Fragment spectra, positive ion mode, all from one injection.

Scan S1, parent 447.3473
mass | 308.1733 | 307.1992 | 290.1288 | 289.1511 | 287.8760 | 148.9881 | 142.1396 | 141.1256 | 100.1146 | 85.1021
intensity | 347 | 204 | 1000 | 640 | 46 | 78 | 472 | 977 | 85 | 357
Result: Ion formula probably C28H47O4+. Much of the strong signal is not assigned to this ion. RT 27.5 min.

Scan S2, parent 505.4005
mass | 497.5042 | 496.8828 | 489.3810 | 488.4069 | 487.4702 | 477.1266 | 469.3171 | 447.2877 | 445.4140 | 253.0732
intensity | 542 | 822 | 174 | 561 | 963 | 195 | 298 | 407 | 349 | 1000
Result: Ion formula probably C30H53N2O4+. A better scan would help confirm this. RT 27.3 min.

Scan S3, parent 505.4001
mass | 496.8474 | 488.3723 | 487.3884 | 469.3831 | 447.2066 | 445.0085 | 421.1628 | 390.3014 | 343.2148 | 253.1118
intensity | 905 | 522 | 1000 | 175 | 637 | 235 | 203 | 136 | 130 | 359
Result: Assigned ions: 488.3723 C30H50NO4+, 487.3884 C30H51N2O3+, 390.3014 C24H40NO3+. Ion formula probably C30H53N2O4+. RT 26.2 min.

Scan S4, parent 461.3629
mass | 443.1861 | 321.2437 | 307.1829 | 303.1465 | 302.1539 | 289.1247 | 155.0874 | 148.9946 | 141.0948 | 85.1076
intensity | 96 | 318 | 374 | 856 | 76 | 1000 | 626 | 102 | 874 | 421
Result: Ion formula probably C29H49O4+. A better scan would help confirm this. Much of the strong signal is not assigned to this ion. RT 26.5 min.

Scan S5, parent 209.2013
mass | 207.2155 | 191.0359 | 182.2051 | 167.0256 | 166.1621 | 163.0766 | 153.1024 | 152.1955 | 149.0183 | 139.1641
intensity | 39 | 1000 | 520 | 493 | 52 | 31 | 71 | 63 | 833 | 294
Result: The ion is C13H25N2+. A better scan would help confirm this. Much of the strong signal is not assigned to this ion. RT 25.5 min.

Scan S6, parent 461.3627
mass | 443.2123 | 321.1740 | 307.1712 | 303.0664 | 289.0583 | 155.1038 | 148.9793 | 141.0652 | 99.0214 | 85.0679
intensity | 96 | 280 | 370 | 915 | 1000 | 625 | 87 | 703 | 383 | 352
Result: The ion is C29H49O4+. A better scan would help confirm this. Much of the strong signal is not assigned to this ion. RT 25.9 min.

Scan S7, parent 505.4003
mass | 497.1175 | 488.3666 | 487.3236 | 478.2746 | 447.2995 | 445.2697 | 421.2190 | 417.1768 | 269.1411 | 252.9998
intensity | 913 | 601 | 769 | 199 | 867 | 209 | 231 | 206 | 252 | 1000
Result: Ion formula probably C30H53N2O4+. A better scan would help confirm this. RT 27.5 min.

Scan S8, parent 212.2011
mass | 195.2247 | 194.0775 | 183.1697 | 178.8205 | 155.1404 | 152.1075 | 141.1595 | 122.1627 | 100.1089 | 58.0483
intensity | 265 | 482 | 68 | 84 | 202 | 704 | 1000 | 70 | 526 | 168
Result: Ion formula probably C13H26NO+. Much of the strong signal is not assigned to this ion. RT 26.8 min.

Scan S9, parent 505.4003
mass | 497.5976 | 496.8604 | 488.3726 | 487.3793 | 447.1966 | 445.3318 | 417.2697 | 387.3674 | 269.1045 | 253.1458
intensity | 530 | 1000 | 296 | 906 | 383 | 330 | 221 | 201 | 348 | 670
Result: Ion formula probably C30H53N2O4+. A better scan would help confirm this. RT 26.7 min.

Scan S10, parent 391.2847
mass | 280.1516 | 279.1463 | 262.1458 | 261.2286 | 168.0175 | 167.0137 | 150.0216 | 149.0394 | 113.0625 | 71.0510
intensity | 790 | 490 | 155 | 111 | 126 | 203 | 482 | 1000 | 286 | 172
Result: Ion formula probably C24H39O4+. A better scan would help confirm this. Much of the strong signal is not assigned to this ion. RT 27.2 min.

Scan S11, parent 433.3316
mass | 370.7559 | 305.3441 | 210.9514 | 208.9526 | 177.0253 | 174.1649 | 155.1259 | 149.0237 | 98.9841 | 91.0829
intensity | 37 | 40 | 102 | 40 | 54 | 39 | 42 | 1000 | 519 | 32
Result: Ion formula probably C27H45O4+. Confidence 0.58. RT 25.3 min.
Candidates for C27H44O4 [M+H]+, with the chance of each: 2-O-decyl 1-O-nonyl benzene-1,2-dicarboxylate, CCCCCCCCCCOC(=O)c1ccccc1C(=O)OCCCCCCCCC 0.16; something else 0.84

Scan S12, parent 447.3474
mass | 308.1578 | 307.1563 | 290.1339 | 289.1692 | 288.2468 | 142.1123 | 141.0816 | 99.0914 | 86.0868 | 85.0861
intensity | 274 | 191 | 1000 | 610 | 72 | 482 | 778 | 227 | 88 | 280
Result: Ion formula probably C28H47O4+. A better scan would help confirm this. Much of the strong signal is not assigned to this ion. RT 27.3 min.

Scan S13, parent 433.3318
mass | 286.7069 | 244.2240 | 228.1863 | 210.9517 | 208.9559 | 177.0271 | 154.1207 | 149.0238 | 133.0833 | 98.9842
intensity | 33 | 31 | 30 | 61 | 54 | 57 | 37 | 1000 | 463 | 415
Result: Ion formula probably C27H45O4+. Confidence 0.58. RT 26.6 min.
Candidates for C27H44O4 [M+H]+, with the chance of each: 2-O-decyl 1-O-nonyl benzene-1,2-dicarboxylate, CCCCCCCCCCOC(=O)c1ccccc1C(=O)OCCCCCCCCC 0.16; something else 0.84

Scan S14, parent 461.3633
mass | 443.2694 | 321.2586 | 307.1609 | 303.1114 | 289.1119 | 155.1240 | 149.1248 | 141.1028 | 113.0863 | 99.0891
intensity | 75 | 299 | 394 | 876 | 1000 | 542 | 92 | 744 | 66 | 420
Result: Ion formula probably C29H49O4+. A better scan would help confirm this. Much of the strong signal is not assigned to this ion. RT 26.7 min.

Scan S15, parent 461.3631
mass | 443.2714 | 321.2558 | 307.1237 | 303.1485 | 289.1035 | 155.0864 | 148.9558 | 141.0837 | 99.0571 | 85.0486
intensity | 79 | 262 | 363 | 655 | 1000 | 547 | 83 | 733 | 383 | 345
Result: Ion formula probably C29H49O4+. This ion alone may not settle the call. Much of the strong signal is not assigned to this ion. RT 27.2 min.

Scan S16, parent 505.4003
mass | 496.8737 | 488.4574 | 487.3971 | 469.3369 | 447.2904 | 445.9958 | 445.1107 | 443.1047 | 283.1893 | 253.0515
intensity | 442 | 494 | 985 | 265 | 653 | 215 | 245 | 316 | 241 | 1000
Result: Ion formula probably C30H53N2O4+. A better scan would help confirm this. RT 26.8 min.

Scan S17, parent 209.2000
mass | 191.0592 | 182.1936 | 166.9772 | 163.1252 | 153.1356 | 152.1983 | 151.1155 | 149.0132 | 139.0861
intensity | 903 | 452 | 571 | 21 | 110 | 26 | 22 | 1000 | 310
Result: Likely siloxane background ion. A better scan would help confirm this. Confidence 0.90. RT 27.2 min.

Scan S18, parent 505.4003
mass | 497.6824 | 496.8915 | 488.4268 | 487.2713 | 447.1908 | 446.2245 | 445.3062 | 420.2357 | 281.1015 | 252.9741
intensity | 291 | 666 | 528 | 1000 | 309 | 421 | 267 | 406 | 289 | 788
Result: Ion formula probably C30H53N2O4+. A better scan would help confirm this. RT 26.3 min.

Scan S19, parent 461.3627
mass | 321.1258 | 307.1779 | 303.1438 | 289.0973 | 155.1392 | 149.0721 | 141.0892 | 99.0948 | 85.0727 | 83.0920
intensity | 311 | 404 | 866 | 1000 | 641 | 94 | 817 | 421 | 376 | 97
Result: The ion is C29H49O4+. A better scan would help confirm this. Much of the strong signal is not assigned to this ion. RT 25.6 min.

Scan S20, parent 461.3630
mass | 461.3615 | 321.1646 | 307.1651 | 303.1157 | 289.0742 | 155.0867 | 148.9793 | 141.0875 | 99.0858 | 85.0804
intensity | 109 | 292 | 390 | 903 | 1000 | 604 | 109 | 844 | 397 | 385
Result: Ion formula probably C29H49O4+. This ion alone may not settle the call. Much of the strong signal is not assigned to this ion. RT 26.4 min.

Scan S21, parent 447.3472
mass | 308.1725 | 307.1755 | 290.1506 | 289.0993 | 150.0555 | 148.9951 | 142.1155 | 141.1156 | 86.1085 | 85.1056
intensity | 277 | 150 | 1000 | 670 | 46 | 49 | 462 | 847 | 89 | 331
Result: Ion formula probably C28H47O4+. Much of the strong signal is not assigned to this ion. RT 26.5 min.

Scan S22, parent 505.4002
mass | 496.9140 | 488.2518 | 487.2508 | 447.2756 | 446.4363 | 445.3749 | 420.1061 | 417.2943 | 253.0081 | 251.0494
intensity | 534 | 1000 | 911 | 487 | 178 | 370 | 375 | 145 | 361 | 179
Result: Ion formula probably C30H53N2O4+. A better scan would help confirm this. RT 25.5 min.

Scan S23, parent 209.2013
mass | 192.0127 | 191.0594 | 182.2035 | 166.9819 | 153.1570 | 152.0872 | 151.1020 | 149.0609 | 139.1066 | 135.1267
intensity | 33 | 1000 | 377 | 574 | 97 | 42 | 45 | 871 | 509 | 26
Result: The ion is C13H25N2+. A better scan would help confirm this. Much of the strong signal is not assigned to this ion. RT 27.0 min.

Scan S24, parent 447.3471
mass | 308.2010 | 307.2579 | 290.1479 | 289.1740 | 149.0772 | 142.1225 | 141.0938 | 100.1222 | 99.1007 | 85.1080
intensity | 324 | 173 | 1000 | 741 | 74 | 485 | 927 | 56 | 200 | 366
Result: Ion formula probably C28H47O4+. A better scan would help confirm this. Much of the strong signal is not assigned to this ion. RT 27.2 min.

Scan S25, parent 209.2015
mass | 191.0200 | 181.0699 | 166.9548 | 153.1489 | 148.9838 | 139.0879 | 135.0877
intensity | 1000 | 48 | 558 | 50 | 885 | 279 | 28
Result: The ion is C13H25N2+. A better scan would help confirm this. Much of the strong signal is not assigned to this ion. RT 26.5 min.

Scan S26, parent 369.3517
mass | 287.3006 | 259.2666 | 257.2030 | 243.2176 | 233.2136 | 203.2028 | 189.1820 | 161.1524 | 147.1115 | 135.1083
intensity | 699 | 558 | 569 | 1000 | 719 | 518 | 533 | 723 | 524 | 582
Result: The ion is C27H45+. A better scan would help confirm this. Much of the strong signal is not assigned to this ion. RT 27.5 min.

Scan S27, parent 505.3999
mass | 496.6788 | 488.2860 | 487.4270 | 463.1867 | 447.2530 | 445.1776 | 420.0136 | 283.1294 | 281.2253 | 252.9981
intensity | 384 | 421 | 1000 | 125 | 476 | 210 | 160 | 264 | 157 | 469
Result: Ion formula probably C30H53N2O4+. A better scan would help confirm this. Much of the strong signal is not assigned to this ion. RT 25.8 min.

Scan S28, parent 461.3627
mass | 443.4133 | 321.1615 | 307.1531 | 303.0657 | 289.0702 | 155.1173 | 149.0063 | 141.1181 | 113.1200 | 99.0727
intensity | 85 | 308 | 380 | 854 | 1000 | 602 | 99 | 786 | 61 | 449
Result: Ion formula probably C29H49O4+. This ion alone may not settle the call. Much of the strong signal is not assigned to this ion. RT 26.2 min.

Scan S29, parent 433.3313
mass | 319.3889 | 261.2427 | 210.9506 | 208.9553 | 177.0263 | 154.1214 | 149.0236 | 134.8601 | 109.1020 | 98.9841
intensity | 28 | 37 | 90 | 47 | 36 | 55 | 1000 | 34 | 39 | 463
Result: Ion formula probably C27H45O4+. Confidence 0.58. RT 26.8 min.
Candidates for C27H44O4 [M+H]+, with the chance of each: 2-O-decyl 1-O-nonyl benzene-1,2-dicarboxylate, CCCCCCCCCCOC(=O)c1ccccc1C(=O)OCCCCCCCCC 0.16; something else 0.84

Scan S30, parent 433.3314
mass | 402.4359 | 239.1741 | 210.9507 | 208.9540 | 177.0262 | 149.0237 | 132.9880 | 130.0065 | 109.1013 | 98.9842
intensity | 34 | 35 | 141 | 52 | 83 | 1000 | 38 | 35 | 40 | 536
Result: Ion formula probably C27H45O4+. Confidence 0.58. RT 27.1 min.
Candidates for C27H44O4 [M+H]+, with the chance of each: 2-O-decyl 1-O-nonyl benzene-1,2-dicarboxylate, CCCCCCCCCCOC(=O)c1ccccc1C(=O)OCCCCCCCCC 0.16; something else 0.84

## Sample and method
Source: Homo sapiens
MS platform: LTQ Velos ETD
Method: LC-MS/MS lipidomics, positive mode
Material: cerebrospinal fluid
Clinical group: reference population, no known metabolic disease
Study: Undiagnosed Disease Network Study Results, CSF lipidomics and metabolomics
